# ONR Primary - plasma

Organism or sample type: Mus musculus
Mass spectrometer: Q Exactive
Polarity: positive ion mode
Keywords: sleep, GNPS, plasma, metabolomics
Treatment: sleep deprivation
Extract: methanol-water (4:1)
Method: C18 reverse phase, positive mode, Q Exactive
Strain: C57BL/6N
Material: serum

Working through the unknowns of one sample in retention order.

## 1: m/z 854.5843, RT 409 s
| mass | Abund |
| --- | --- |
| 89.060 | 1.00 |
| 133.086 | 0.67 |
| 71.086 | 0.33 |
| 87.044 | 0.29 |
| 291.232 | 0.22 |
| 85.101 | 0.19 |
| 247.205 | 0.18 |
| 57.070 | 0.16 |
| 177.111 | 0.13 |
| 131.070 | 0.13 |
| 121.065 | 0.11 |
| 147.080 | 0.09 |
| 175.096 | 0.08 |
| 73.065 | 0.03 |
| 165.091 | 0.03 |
[M+NH4]+ of C43H80O15; a weak lead is CCCCCCCCCc1ccc(OCCOCCOCCOCCOCCOCCOCCOCCOCCOCCOCCOCCOCCOCCO)cc1 or something close to it. Class: Phenol ethers. Confidence 0.52.
Candidates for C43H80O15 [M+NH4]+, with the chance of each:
0.33 CCCCCCCCCc1ccc(OCCOCCOCCOCCOCCOCCOCCOCCOCCOCCOCCOCCOCCOCCO)cc1
0.06 CCC(C)CCC(CC)c1ccc(OCCOCCOCCOCCOCCOCCOCCOCCOCCOCCOCCOCCOCCOCCO)cc1
0.04 CCCCCCC(C)(C)c1ccc(OCCOCCOCCOCCOCCOCCOCCOCCOCCOCCOCCOCCOCCOCCO)cc1
0.57 none of these
Fragment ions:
m/z 291.232 C19H31O2+
m/z 247.205 C17H27O+
m/z 177.111 C8H17O4+
m/z 175.096 C8H15O4+
m/z 147.080 C10H11O+
m/z 133.086 C6H13O3+
m/z 131.070 C6H11O3+
m/z 121.065 C8H9O+
m/z 89.060 C4H9O2+
m/z 87.044 C4H7O2+
m/z 85.101 C6H13+
m/z 71.086 C5H11+
m/z 57.070 C4H9+

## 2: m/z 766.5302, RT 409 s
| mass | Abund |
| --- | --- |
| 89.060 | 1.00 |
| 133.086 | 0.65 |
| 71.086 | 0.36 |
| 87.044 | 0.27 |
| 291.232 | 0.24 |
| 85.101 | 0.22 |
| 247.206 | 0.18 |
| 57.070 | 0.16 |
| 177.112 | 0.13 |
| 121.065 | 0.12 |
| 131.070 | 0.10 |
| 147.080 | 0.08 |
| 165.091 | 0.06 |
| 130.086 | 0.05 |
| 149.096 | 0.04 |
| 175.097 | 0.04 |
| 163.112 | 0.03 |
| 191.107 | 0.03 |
[M+NH4]+ of C39H72O13; a weak lead is CCCCCCCCCc1ccc(OCCOCCOCCOCCOCCOCCOCCOCCOCCOCCOCCOCCO)cc1 or something close to it. Confidence 0.52.
Candidates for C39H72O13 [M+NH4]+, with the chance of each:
0.33 CCCCCCCCCc1ccc(OCCOCCOCCOCCOCCOCCOCCOCCOCCOCCOCCOCCO)cc1
0.04 CCCCCCC(C)(C)c1ccc(OCCOCCOCCOCCOCCOCCOCCOCCOCCOCCOCCOCCO)cc1
0.63 none of these
Fragment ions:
m/z 291.232 C19H31O2+
m/z 247.206 C17H27O+
m/z 177.112 C8H17O4+
m/z 165.091 C10H13O2+
m/z 149.096 C10H13O+
m/z 147.080 C10H11O+
m/z 133.086 C6H13O3+
m/z 131.070 C6H11O3+
m/z 121.065 C8H9O+
m/z 89.060 C4H9O2+
m/z 87.044 C4H7O2+
m/z 85.101 C6H13+
m/z 71.086 C5H11+
m/z 57.070 C4H9+

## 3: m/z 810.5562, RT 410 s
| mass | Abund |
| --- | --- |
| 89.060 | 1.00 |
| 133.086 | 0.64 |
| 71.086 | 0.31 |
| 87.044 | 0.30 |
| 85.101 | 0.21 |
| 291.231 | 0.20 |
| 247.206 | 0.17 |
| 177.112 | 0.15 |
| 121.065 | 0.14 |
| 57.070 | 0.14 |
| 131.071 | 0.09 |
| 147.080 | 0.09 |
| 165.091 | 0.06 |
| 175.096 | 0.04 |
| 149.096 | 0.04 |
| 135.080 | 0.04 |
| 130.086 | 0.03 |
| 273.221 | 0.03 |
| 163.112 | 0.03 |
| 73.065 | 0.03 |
[M+NH4]+ of C41H76O14; a weak lead is CCCCCCCCCc1ccc(OCCOCCOCCOCCOCCOCCOCCOCCOCCOCCOCCOCCOCCO)cc1 or something close to it. Confidence 0.52.
Candidates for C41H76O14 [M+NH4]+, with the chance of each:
0.23 CCCCCCCCCc1ccc(OCCOCCOCCOCCOCCOCCOCCOCCOCCOCCOCCOCCOCCO)cc1
0.05 CCCCCCC(C)(C)c1ccc(OCCOCCOCCOCCOCCOCCOCCOCCOCCOCCOCCOCCOCCO)cc1
0.05 CCC(C)CCC(CC)c1ccc(OCCOCCOCCOCCOCCOCCOCCOCCOCCOCCOCCOCCOCCO)cc1
0.03 CCCCCC(C)(CC)c1ccc(OCCOCCOCCOCCOCCOCCOCCOCCOCCOCCOCCOCCOCCO)cc1
0.64 none of these
Fragment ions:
m/z 291.231 C19H31O2+
m/z 247.206 C17H27O+
m/z 177.112 C8H17O4+
m/z 165.091 C10H13O2+
m/z 147.080 C10H11O+
m/z 133.086 C6H13O3+
m/z 131.071 C6H11O3+
m/z 121.065 C8H9O+
m/z 89.060 C4H9O2+
m/z 87.044 C4H7O2+
m/z 85.101 C6H13+
m/z 71.086 C5H11+
m/z 57.070 C4H9+

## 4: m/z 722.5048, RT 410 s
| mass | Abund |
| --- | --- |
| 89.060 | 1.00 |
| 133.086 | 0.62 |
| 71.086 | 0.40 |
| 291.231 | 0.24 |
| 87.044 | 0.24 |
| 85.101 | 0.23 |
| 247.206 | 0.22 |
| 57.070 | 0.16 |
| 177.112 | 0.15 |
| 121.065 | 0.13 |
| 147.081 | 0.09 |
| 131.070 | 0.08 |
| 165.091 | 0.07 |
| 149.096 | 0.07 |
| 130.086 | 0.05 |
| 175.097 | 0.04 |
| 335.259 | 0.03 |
[M+NH4]+ of C37H68O12; a weak lead is CCCCCCCCCc1ccc(OCCOCCOCCOCCOCCOCCOCCOCCOCCOCCOCCO)cc1 or something close to it. Confidence 0.53.
Candidates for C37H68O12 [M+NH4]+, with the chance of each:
0.37 CCCCCCCCCc1ccc(OCCOCCOCCOCCOCCOCCOCCOCCOCCOCCOCCO)cc1
0.11 CCCCCCC(C)(C)c1ccc(OCCOCCOCCOCCOCCOCCOCCOCCOCCOCCOCCO)cc1
0.06 CCC(C)CCC(CC)c1ccc(OCCOCCOCCOCCOCCOCCOCCOCCOCCOCCOCCO)cc1
0.46 none of these
Fragment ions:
m/z 291.231 C19H31O2+
m/z 247.206 C17H27O+
m/z 177.112 C8H17O4+
m/z 165.091 C10H13O2+
m/z 149.096 C10H13O+
m/z 147.081 C10H11O+
m/z 133.086 C6H13O3+
m/z 131.070 C6H11O3+
m/z 121.065 C8H9O+
m/z 89.060 C4H9O2+
m/z 87.044 C4H7O2+
m/z 85.101 C6H13+
m/z 71.086 C5H11+
m/z 57.070 C4H9+

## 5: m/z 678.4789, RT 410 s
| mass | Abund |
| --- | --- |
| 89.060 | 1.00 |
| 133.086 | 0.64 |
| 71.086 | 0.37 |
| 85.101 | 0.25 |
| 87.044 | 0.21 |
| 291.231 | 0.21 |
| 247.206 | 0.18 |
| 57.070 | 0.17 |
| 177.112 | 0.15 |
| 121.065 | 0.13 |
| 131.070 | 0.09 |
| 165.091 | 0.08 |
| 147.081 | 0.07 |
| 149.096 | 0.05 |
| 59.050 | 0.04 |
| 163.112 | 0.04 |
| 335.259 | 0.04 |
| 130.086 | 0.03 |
[M+NH4]+ of C35H64O11; a weak lead is CC(C)CCCCCCc1ccc(OCCOCCOCCOCCOCCOCCOCCOCCOCCOCCO)cc1 or something close to it. Class: Phenol ethers. Confidence 0.52.
Candidates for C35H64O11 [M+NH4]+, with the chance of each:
0.29 CCCCCCCCCc1ccc(OCCOCCOCCOCCOCCOCCOCCOCCOCCOCCO)cc1
0.14 CCCCCCC(C)(C)c1ccc(OCCOCCOCCOCCOCCOCCOCCOCCOCCOCCO)cc1
0.06 CC(C)C(C)CC(C)(C)c1ccc(OCCOCCOCCOCCOCCOCCOCCOCCOCCOCCO)cc1
0.03 CC(C)CCCCCCc1ccc(OCCOCCOCCOCCOCCOCCOCCOCCOCCOCCO)cc1
0.48 none of these
Fragment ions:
m/z 291.231 C19H31O2+
m/z 247.206 C17H27O+
m/z 177.112 C8H17O4+
m/z 165.091 C10H13O2+
m/z 149.096 C10H13O+
m/z 147.081 C10H11O+
m/z 133.086 C6H13O3+
m/z 131.070 C6H11O3+
m/z 121.065 C8H9O+
m/z 89.060 C4H9O2+
m/z 87.044 C4H7O2+
m/z 85.101 C6H13+
m/z 71.086 C5H11+
m/z 59.050 C3H7O+
m/z 57.070 C4H9+

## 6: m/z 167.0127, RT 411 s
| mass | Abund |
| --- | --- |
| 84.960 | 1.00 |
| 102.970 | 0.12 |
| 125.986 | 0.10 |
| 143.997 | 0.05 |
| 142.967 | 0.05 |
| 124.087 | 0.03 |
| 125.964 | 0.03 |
Reads as inorganic or metal-containing ion. Confidence 0.80.

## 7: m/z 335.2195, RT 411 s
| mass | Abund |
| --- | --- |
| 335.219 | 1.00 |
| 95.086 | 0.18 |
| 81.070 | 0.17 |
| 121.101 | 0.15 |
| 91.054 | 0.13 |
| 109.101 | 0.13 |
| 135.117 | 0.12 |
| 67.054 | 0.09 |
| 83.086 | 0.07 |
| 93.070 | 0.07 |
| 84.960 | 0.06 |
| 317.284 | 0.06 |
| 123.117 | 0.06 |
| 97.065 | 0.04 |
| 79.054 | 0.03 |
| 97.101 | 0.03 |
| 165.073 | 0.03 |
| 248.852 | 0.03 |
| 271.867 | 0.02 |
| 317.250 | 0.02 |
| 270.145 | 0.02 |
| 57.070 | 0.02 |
C18H32NaO4+; most likely C18H32O4 as [M+Na]+. No structure assigned. Confidence 0.82.
Fragment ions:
m/z 335.219 C18H32NaO4+ precursor
m/z 135.117 C10H15+
m/z 123.117 C9H15+
m/z 121.101 C9H13+
m/z 109.101 C8H13+
m/z 97.101 C7H13+
m/z 97.065 C6H9O+
m/z 95.086 C7H11+
m/z 93.070 C7H9+
m/z 91.054 C7H7+
m/z 83.086 C6H11+
m/z 81.070 C6H9+
m/z 79.054 C6H7+
m/z 67.054 C5H7+
m/z 57.070 C4H9+

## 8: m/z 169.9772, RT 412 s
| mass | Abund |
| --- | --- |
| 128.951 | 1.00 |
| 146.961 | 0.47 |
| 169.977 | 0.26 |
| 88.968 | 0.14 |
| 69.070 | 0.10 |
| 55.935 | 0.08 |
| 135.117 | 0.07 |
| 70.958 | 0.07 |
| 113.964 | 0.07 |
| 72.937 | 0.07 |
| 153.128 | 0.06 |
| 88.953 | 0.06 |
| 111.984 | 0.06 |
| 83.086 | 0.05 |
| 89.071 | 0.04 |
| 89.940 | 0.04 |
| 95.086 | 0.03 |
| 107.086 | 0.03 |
Reads as inorganic or metal-containing ion. Confidence 0.80.

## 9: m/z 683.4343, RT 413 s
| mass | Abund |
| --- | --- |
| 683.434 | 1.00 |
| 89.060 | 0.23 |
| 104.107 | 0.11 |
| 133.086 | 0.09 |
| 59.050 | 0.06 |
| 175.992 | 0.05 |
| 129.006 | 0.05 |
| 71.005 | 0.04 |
[M+Na]+ of C35H64O11; a weak lead is CCCCCCCCCc1ccc(OCCOCCOCCOCCOCCOCCOCCOCCOCCOCCO)cc1 or something close to it. Class: Phenol ethers. This ion alone may not settle the call. Confidence 0.52.
Fragment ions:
m/z 683.434 C35H64NaO11+ precursor
m/z 133.086 C6H13O3+
m/z 89.060 C4H9O2+
m/z 59.050 C3H7O+

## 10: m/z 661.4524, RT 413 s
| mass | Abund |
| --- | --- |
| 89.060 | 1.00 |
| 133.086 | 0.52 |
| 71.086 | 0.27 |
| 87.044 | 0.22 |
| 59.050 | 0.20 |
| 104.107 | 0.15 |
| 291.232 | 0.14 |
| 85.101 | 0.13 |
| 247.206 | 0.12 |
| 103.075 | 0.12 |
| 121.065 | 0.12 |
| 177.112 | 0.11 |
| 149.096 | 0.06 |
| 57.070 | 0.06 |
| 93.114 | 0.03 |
[M+H]+ of C35H64O11; a weak lead is CCCCCCCCCc1ccc(OCCOCCOCCOCCOCCOCCOCCOCCOCCOCCO)cc1 or something close to it. Class: Phenol ethers. Confidence 0.52.
Candidates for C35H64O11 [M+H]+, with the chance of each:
0.33 CCCCCCCCCc1ccc(OCCOCCOCCOCCOCCOCCOCCOCCOCCOCCO)cc1
0.08 CC(C)CC(C)CC(C)c1ccc(OCCOCCOCCOCCOCCOCCOCCOCCOCCOCCO)cc1
0.06 CC(C)C(C)CC(C)(C)c1ccc(OCCOCCOCCOCCOCCOCCOCCOCCOCCOCCO)cc1
0.04 CCCCCCC(C)(C)c1ccc(OCCOCCOCCOCCOCCOCCOCCOCCOCCOCCO)cc1
0.03 CCCCCCCCCc1ccccc1OCCOCCOCCOCCOCCOCCOCCOCCOCCOCCO
0.46 none of these
Fragment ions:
m/z 291.232 C19H31O2+
m/z 247.206 C17H27O+
m/z 177.112 C8H17O4+
m/z 149.096 C10H13O+
m/z 133.086 C6H13O3+
m/z 121.065 C8H9O+
m/z 103.075 C5H11O2+
m/z 89.060 C4H9O2+
m/z 87.044 C4H7O2+
m/z 85.101 C6H13+
m/z 71.086 C5H11+
m/z 59.050 C3H7O+
m/z 57.070 C4H9+

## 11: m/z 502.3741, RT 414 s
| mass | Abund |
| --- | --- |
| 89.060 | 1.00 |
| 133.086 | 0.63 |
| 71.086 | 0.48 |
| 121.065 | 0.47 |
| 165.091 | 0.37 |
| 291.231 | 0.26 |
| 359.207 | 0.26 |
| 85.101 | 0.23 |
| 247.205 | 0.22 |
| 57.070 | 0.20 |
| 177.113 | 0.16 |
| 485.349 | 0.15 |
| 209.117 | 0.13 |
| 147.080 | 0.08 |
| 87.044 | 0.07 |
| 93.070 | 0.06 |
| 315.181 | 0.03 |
[M+NH4]+ of C27H48O7; a weak lead is CCCCCCCCCc1ccc(OCCOCCOCCOCCOCCOCCO)cc1 or something close to it. Class: Benzene and substituted derivatives. Confidence 0.51.
Candidates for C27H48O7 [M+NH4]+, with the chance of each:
0.21 CCCCCCC(C)(C)c1ccc(OCCOCCOCCOCCOCCOCCO)cc1
0.14 CCCCCCCCCc1ccc(OCCOCCOCCOCCOCCOCCO)cc1
0.65 none of these
Fragment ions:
m/z 485.349 C27H49O7+
m/z 359.207 C18H31O7+
m/z 247.205 C17H27O+
m/z 209.117 C12H17O3+
m/z 165.091 C10H13O2+
m/z 147.080 C10H11O+
m/z 121.065 C8H9O+
m/z 93.070 C7H9+
m/z 87.044 C4H7O2+
m/z 85.101 C6H13+
m/z 71.086 C5H11+
m/z 57.070 C4H9+

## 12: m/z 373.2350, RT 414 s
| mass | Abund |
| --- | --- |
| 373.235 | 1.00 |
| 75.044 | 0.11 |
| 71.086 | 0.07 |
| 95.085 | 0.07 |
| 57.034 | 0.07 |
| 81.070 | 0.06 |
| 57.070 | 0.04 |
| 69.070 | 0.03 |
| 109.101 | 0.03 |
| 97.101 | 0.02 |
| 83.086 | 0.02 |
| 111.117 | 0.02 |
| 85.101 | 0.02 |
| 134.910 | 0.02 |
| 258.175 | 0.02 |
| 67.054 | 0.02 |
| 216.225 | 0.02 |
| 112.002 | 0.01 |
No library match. Ranked ion formulas (unconfirmed): C21H34NaO4+, score 0.17. Low-mass fragments fit 112.002 C4H2NO3+, 111.117 C8H15+, 109.101 C8H13+, 97.101 C7H13+, 95.085 C7H11+, 85.101 C6H13+, 83.086 C6H11+, 81.070 C6H9+, 75.044 C3H7O2+, 71.086 C5H11+, 69.070 C5H9+, 67.054 C5H7+, 57.070 C4H9+, 57.034 C3H5O+.

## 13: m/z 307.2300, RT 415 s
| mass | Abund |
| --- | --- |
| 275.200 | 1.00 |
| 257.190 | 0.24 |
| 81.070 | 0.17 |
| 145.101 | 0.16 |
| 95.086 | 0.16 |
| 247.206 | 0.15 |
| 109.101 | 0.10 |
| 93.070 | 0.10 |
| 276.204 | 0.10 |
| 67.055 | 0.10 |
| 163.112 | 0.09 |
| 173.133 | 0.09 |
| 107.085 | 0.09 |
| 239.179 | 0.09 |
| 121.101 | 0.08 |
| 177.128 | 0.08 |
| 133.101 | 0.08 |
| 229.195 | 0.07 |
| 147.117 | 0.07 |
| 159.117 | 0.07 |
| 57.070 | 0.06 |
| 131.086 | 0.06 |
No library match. No confident formula. Low-mass fragments fit 107.085 C8H11+, 95.086 C7H11+, 93.070 C7H9+, 81.070 C6H9+, 67.055 C5H7+, 57.070 C4H9+.

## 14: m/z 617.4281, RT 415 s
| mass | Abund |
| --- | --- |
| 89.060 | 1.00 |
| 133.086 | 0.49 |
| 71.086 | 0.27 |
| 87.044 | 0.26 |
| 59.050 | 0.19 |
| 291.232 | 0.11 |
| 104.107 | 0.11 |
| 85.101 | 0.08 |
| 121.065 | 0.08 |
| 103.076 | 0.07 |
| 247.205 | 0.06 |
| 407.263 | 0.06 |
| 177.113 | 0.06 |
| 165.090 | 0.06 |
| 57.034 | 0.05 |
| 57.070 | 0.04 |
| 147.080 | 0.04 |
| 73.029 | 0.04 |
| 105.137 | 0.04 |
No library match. Ranked ion formulas (unconfirmed): C32H62N2O7P+, score 0.13. Low-mass fragments fit 133.086 C6H13O3+, 104.107 C5H14NO+, 103.076 C5H11O2+, 89.060 C4H9O2+, 87.044 C4H7O2+, 85.101 C6H13+, 71.086 C5H11+, 59.050 C3H7O+. Possible markers: 133.086 (polyethylene glycol unit), 89.060 (polyethylene glycol unit).

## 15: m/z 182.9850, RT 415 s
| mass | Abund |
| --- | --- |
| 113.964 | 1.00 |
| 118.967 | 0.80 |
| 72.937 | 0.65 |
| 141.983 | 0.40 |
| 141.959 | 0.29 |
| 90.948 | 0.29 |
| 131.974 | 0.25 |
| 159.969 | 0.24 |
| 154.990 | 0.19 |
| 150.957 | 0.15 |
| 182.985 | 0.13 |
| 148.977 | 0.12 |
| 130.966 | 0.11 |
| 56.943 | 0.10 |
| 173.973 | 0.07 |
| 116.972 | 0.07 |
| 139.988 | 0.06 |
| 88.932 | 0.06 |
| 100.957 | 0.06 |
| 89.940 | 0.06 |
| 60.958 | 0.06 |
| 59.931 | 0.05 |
Reads as inorganic or metal-containing ion. Confidence 0.80.
